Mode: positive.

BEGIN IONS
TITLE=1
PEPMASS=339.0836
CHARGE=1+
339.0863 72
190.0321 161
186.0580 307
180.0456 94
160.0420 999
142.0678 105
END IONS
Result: Ion C15H19N2O3S2+, likely [M+H]+ of C15H18N2O3S2; structure open. A better scan would help confirm this. (p = 0.71). Eluted at 1268 s.
Possible structures for C15H18N2O3S2 [M+H]+ (probability): Pyochelin Methyl Ester, COC(=O)C1CSC(C2CSC(c3ccccc3O)=N2)N1C 0.27; Thiazostatin B, CN1C(C2CSC(c3ccccc3O)=N2)SCC1(C)C(=O)O 0.17; CCN1C(C(=O)O)CSC1C1CSC(c2ccccc2O)=N1 0.03; none of these 0.53
Peak formulas, by exact mass: 339.0863 C15H19N2O3S2+ (precursor); 190.0321 C10H8NOS+; 186.0580 C8H12NO2S+; 160.0420 C6H10NO2S+; 142.0678 C7H12NS+

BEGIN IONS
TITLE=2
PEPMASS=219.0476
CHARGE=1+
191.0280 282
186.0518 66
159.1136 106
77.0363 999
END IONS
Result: Composition C12H11O2S+; not identified further. A better scan would help confirm this. Much of the strong signal is not assigned to this ion. Eluted at 1268 s.

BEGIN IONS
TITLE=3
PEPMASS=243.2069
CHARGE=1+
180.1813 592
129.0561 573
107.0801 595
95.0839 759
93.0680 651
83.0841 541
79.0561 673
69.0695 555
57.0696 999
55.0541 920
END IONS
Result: Candidate ion formulas, none certain: C13H27N2O2+ 0.68. Top candidate: [M+H]+ of C13H26N2O2. Under C13H27N2O2+: fragments: 107.0801 C3H11N2O2+, 95.0839 C7H11+, 93.0680 C7H9+, 83.0841 C6H11+, 69.0695 C5H9+, 57.0696 C4H9+, 55.0541 C4H7+. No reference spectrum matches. Eluted at 1269 s.

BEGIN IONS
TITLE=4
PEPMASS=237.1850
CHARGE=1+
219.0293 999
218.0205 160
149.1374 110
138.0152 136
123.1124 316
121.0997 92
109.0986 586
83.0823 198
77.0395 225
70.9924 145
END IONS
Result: Composition C15H25O2+; not identified further. A better scan would help confirm this. Much of the strong signal is not assigned to this ion. Eluted at 1271 s.

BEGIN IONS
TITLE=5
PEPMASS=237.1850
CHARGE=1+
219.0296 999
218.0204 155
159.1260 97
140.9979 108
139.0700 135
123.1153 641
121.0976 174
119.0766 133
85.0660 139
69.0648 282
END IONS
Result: Composition C15H25O2+; not identified further. A better scan would help confirm this. Much of the strong signal is not assigned to this ion. Eluted at 1272 s.

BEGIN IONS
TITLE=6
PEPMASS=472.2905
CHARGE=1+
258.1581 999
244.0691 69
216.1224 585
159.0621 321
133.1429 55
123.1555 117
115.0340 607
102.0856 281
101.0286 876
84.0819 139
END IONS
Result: Low-mass fragments fit 133.1429 C5H17N4+, 84.0819 C5H10N+. No confident formula. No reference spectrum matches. Eluted at 1273 s.

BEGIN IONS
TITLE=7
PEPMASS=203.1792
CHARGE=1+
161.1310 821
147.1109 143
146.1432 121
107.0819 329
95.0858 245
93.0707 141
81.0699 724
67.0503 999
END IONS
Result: Composition C15H23+; not identified further. (p = 0.99). Eluted at 1276 s.
Peak formulas, by exact mass: 161.1310 C12H17+ loss of C3H6; 95.0858 C7H11+; 93.0707 C7H9+; 81.0699 C6H9+

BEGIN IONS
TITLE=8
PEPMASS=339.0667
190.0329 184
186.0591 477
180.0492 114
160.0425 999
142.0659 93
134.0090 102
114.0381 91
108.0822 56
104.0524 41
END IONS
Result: Low-mass fragments fit 108.0822 C7H10N+. Candidate ion formulas, none certain: C14H15N2O6S+ 0.13. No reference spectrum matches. Eluted at 1282 s.

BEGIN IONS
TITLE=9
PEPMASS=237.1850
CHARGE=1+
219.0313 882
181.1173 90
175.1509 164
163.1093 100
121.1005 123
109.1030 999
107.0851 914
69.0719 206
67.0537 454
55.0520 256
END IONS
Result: Ion C15H25O2+, likely [M+H]+ of C15H24O2; structure open. Much of the strong signal is not assigned to this ion. Eluted at 1282 s.

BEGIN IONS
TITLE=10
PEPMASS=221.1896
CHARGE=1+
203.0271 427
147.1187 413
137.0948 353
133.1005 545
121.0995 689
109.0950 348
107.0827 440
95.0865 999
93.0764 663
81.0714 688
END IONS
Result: Composition C15H25O+; not identified further. Eluted at 1284 s.

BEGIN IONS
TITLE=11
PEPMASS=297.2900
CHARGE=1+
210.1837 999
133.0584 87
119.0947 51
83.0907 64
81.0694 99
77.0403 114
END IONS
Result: Best ion formula, uncertain: C18H37N2O+. (p = 0.52). Eluted at 1286 s.
Peak formulas, by exact mass: 210.1837 C13H24NO+ loss of C5H13N; 81.0694 C6H9+; 77.0403 C6H5+

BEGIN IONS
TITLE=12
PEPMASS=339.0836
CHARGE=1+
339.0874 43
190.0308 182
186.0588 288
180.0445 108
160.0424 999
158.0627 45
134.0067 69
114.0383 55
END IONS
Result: Tentatively Pyochelin Methyl Ester, COC(=O)C1CSC(C2CSC(c3ccccc3O)=N2)N1C (C15H18N2O3S2, [M+H]+). A better scan would help confirm this. (p = 0.56). Eluted at 1287 s.
Possible structures for C15H18N2O3S2 [M+H]+ (probability): Pyochelin Methyl Ester, COC(=O)C1CSC(C2CSC(c3ccccc3O)=N2)N1C 0.56; Thiazostatin B, CN1C(C2CSC(c3ccccc3O)=N2)SCC1(C)C(=O)O 0.08; none of these 0.36
Peak formulas, by exact mass: 190.0308 C10H8NOS+; 186.0588 C8H12NO2S+; 160.0424 C6H10NO2S+; 158.0627 C7H12NOS+; 134.0067 C7H4NS+; 114.0383 C5H8NS+

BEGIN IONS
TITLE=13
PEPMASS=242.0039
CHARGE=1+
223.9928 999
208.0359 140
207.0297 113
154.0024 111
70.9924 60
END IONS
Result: Precursor loses H2O to 223.9928. Candidate ion formulas, none certain: C5H9NO8P+ 0.36. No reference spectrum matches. Eluted at 1292 s.

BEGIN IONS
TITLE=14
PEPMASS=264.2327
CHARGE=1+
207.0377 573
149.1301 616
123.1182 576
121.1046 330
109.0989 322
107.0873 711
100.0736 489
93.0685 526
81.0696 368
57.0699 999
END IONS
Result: Best ion formula, uncertain: C17H30NO+. Much of the strong signal is not assigned to this ion. Eluted at 1293 s.

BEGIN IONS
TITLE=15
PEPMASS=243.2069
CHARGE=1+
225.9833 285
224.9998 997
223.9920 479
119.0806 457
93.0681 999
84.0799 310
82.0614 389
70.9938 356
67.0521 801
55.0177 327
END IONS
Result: Low-mass fragments fit 84.0799 C5H10N+, 55.0177 C3H3O+. Possible markers: 84.0799 (lysine or pipecolate immonium). No confident formula. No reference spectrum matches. Eluted at 1295 s.

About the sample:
Sample origin: Streptomyces sp.
Acquired on: 6530A Q-TOF LC/MS
Study design: Extracts of environmental Streptomyces and Nocardia actinobacterial isolates from Mexico were profiled by LC-MS/MS for natural products discovery. The design is a survey of isolates without treatment groups.
Latitude and longitude as deposited: 18.06 N, 89.48 W
Study: Mexican Actinobacterial Isolates
Keywords: Streptomyces, Nocardia, Natural products
MassIVE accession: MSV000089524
